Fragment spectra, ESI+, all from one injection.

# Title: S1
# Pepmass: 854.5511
184.0758; 1000 <C12H10NO+>
854.5466; 127 <C46H81NO11P+ precursor>
852.5303; 105
851.6035; 71
793.4581; 67
185.0797; 63
667.4375; 61
421.2713; 60
850.5080; 55
601.5316; 54
497.2873; 54 <C23H46O9P+>
386.7346; 48
606.0986; 47
362.2760; 46
239.2382; 45 <C16H31O+>
287.1256; 45 <C10H24O7P+>
142.9529; 44 <C4O4P+>
342.3090; 44
421.1938; 44
463.2125; 44 <C28H31O6+>
651.5110; 44 <C39H72O5P+>
851.5451; 44
104.1130; 43
551.1591; 43
563.2839; 42
760.3936; 42
272.1488; 41 <C13H22NO5+>
451.3320; 41 <C27H48O3P+>
Assignment: Tentative composition C46H81NO11P+. (p = 0.58). RT 8.7 min.

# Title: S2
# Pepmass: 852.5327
184.0749; 1000 <C12H10NO+>
848.5496; 96
186.0761; 95 <C8H12NO4+>
834.4879; 91
131.0371; 90
794.4374; 89
711.5040; 81
379.2391; 80 <C22H36O3P+>
790.4682; 78 <C43H69NO10P+>
836.5419; 78
208.0001; 77 <C5H7NO6P+>
337.1919; 75 <C19H30O3P+>
185.0727; 73
125.0856; 71
549.2185; 71
565.9157; 71
70.0822; 70
292.3163; 70
797.5471; 69
492.9032; 68
793.4580; 68
826.9542; 66
104.1121; 65
341.3061; 65 <C21H41O3+>
496.3471; 65
818.5442; 65
310.9110; 64
850.4910; 64
Assignment: Tentative composition C46H79NO11P+. A better scan would help confirm this. (p = 0.79). RT 8.3 min.

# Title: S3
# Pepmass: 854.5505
184.0757; 1000 <C12H10NO+>
852.5392; 292
854.5527; 220 <C46H81NO11P+ precursor>
185.0795; 91
793.4579; 62
83.0992; 61
224.0245; 56
617.4420; 53
792.6088; 52
287.2304; 47
346.9488; 47
295.1335; 47 <C19H19O3+>
118.1376; 46
481.3123; 46
177.0094; 45
372.1918; 45 <C18H31NO5P+>
403.2079; 45
672.0735; 45
766.4857; 45
242.0333; 44
792.4185; 44
441.1959; 43
836.5528; 43
263.1544; 42
383.1782; 42
98.9887; 42
299.0840; 42
431.2444; 41 <C25H35O6+>
Assignment: Likely the lipid PC 38:6;O3 (C46H80NO11P, [M+H]+). (p = 0.75). RT 8.8 min.

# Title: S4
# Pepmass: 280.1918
224.1281; 1000 <C12H18NO3+>
194.0805; 192 <C10H12NO3+>
150.0940; 149
225.1341; 136
195.0901; 127 <C10H13NO3+•>
125.1166; 100
149.0256; 91
161.1420; 90
109.1047; 87
81.0751; 84
122.0957; 80 <C8H12N+>
137.1175; 78
137.1524; 78
140.9330; 77
152.1046; 77
236.1168; 77
91.0569; 76
199.1123; 76 <C14H15O+>
103.1246; 73
173.0541; 72
218.1311; 71
93.0565; 69
182.1152; 69
106.9214; 67
130.0809; 67
149.0484; 67
251.1569; 67
137.0616; 66
Assignment: Tentative composition C16H26NO3+. (p = 0.83). RT 6.9 min.

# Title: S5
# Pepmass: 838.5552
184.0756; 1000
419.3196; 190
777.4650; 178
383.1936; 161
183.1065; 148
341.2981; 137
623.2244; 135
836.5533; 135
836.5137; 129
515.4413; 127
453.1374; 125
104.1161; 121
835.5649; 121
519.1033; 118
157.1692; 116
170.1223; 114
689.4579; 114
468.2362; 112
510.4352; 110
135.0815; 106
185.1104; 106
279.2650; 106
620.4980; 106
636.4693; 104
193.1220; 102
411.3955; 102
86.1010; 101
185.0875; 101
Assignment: Tentative composition C46H81NO10P+. RT 9.0 min.

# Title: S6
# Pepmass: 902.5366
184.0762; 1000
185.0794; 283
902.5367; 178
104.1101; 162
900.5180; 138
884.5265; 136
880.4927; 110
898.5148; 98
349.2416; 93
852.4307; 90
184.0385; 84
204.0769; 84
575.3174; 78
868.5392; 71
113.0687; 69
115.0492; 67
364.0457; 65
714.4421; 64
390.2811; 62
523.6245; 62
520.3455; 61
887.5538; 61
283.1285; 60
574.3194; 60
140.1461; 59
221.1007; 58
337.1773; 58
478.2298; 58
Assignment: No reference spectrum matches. No formula scored well. Precursor loses H2O to 884.5265. Small ions: 115.0492 C4H7N2O2+. RT 7.2 min.

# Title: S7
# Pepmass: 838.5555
184.0753; 1000 <C12H10NO+>
838.5487; 398
779.4774; 355
655.4894; 300
835.5299; 126
781.4816; 114
780.4803; 109
836.5359; 103
653.4762; 91
781.6216; 89
654.4721; 88
777.4572; 77
656.4885; 76
579.4360; 65 <C31H64O7P+>
834.5095; 65
655.5817; 63
778.6456; 60
508.9226; 59
551.8736; 58
201.1059; 58
86.1046; 57
123.1170; 57 <C9H15+>
473.3556; 57
419.3287; 54
301.2120; 53
652.4772; 53
775.4380; 53
84.9429; 52
Assignment: Tentative composition C46H81NO10P+. Class: Glycerophospholipids. (p = 0.60). RT 9.1 min.

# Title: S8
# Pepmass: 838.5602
184.0757; 1000 <C12H10NO+>
504.3264; 186
838.5604; 120 <C46H81NO10P+ precursor>
185.0819; 111
333.2299; 101 <C20H31NO3+•>
402.3023; 94 <C25H40NO3+>
199.1657; 90
356.3607; 89
502.3201; 89
531.3763; 86
272.0705; 83 <C18H10NO2+>
104.1105; 79
593.3212; 78 <C32H50O8P+>
834.5798; 77
182.1315; 76
555.4053; 76
781.4904; 76
421.2677; 75
125.0030; 73
412.2025; 72 <C24H31NO3P+>
501.2703; 72
147.0869; 71
286.1534; 71
295.1878; 70
307.1893; 70 <C18H27O4+>
313.2742; 70 <C19H37O3+>
505.3240; 70
779.6139; 70
Assignment: Ion C46H81NO10P+, likely [M+H]+ of C46H80NO10P; structure open. Class: Glycerophospholipids. (p = 0.75). RT 8.9 min.

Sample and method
Organism: Mus musculus
Mass spectrometer: maXis
Extract: ethanol-water (9:1)
Method: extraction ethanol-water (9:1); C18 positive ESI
Health: healthy
Sex: female
Genotype: germ free
Title: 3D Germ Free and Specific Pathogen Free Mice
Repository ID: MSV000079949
